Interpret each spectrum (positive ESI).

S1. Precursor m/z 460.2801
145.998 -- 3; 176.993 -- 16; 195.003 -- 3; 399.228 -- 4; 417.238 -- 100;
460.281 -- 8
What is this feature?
Tentatively the lipid LPE O-16:1 (C21H44NO6P, [M+Na]+). Observed at 23.7 min.
Peak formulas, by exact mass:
  176.993 C3H7NaO5P+
  399.228 C19H37NaO5P+
  417.238 C19H39NaO6P+
  460.281 C21H44NNaO6P+ precursor

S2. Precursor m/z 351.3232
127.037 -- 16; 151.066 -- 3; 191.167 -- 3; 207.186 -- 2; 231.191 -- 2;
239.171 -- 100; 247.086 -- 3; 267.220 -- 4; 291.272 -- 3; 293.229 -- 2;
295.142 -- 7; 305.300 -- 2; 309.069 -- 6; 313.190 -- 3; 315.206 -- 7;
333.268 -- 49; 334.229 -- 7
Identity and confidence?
Best ion formula, uncertain: C19H39N6+. A better scan would help confirm this. Some main peaks are unassigned, so the spectrum may be mixed. Observed at 24.0 min.

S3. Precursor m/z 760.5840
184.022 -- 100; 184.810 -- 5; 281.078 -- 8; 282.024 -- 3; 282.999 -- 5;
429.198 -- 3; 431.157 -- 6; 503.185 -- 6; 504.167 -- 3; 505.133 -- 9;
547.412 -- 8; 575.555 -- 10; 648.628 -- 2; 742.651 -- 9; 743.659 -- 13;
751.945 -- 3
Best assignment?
Composition C42H83NO8P+; not identified further. Observed at 23.8 min.

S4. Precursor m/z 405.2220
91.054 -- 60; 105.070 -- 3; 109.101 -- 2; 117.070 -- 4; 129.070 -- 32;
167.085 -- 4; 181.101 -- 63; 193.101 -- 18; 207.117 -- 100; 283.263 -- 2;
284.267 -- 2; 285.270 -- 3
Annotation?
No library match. Tentative formulas, best first: C30H29O+, score 0.56; C18H33N2O8+, score 0.31. Assuming C30H29O+: main product ions: 207.117 C16H15+, 193.101 C15H13+, 181.101 C14H13+, 129.070 C10H9+, 91.054 C7H7+. Observed at 23.9 min.

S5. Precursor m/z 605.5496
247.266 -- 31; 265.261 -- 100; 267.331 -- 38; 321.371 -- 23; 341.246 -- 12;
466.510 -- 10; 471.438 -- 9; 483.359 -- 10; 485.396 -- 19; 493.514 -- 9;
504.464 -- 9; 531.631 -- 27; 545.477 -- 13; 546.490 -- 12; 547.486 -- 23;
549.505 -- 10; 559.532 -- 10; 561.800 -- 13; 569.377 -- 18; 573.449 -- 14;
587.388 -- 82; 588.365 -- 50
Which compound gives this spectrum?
Composition C39H73O4+; not identified further. A better scan would help confirm this. Observed at 23.5 min.

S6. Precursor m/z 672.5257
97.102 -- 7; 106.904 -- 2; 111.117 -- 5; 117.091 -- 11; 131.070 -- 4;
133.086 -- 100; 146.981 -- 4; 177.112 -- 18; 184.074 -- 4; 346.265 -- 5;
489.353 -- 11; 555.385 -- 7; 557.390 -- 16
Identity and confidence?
[M+NH4]+ of C34H70O11; a weak lead is CCCCCCCCCCCCCCOCCOCCOCCOCCOCCOCCOCCOCCOCCOCCO or something close to it. Likely class: Organooxygen compounds. Observed at 23.7 min.
Peak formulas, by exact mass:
  97.102 C7H13+
  111.117 C8H15+
  117.091 C6H13O2+
  131.070 C6H11O3+
  133.086 C6H13O3+
  177.112 C8H17O4+
  557.390 C27H57O11+
Possible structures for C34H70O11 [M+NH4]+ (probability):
  CCCCCCCCCCCCCCOCCOCCOCCOCCOCCOCCOCCOCCOCCOCCO 0.53
  not listed 0.47

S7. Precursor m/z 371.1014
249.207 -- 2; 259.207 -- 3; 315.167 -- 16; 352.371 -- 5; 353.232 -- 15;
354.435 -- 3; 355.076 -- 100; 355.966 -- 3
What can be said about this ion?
Likely siloxane background ion. A better scan would help confirm this. Observed at 23.5 min.

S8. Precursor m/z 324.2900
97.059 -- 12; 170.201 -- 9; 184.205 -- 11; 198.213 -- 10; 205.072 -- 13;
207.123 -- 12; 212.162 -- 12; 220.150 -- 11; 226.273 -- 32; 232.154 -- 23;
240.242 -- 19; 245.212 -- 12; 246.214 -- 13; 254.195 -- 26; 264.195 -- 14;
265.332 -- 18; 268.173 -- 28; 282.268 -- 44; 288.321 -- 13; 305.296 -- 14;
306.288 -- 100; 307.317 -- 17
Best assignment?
Best ion formula, uncertain: C20H38NO2+. Observed at 23.7 min.

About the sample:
Sample origin: Homo sapiens
Mass spectrometer: LTQ Orbitrap Velos
Extract: MPLEx chloroform/methanol, lipid phase
Treatment: mock infection
Material: primary human airway epithelial cells
Time: 36 h
Method: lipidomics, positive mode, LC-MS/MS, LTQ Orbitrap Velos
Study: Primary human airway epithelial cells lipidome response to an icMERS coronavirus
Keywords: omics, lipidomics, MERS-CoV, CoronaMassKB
